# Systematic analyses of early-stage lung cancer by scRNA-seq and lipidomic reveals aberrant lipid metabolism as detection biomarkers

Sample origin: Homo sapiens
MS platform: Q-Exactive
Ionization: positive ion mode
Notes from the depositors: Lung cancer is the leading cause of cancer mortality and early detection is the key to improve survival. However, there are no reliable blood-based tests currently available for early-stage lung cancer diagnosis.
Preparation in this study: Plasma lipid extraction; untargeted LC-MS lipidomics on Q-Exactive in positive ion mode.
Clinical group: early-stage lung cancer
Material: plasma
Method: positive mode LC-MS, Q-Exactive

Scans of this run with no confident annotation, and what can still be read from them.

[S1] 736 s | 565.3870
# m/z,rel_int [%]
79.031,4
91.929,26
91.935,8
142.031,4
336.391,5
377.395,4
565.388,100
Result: Composition C31H58KO6+; not identified further. This ion alone may not settle the call.

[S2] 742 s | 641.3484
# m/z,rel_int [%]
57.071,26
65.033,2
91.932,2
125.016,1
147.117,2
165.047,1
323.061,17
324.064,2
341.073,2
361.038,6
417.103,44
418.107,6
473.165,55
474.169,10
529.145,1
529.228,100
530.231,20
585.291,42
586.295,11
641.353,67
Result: Neutral losses: C4H8 to 585.291. Low-mass fragments fit 57.071 C4H9+. No formula scored well. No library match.

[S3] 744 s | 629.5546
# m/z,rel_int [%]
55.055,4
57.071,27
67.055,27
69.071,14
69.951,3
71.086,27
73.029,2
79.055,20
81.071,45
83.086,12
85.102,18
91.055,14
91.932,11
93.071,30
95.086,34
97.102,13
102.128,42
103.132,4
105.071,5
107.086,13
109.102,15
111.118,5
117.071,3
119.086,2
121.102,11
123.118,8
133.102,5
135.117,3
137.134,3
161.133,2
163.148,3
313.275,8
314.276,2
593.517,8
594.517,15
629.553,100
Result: Ion formula probably C39H74NaO4+. (p = 0.59).
Annotated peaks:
55.055: C4H7+
57.071: C4H9+
67.055: C5H7+
69.071: C5H9+
71.086: C5H11+
73.029: C3H5O2+
79.055: C6H7+
81.071: C6H9+
83.086: C6H11+
85.102: C6H13+
91.055: C7H7+
93.071: C7H9+
95.086: C7H11+
97.102: C7H13+
105.071: C8H9+
107.086: C8H11+
109.102: C8H13+
111.118: C8H15+
117.071: C9H9+
119.086: C9H11+
121.102: C9H13+
123.118: C9H15+
133.102: C10H13+
135.117: C10H15+
137.134: C10H17+
161.133: C12H17+
163.148: C12H19+
313.275: C19H37O3+
629.553: C39H74NaO4+ precursor
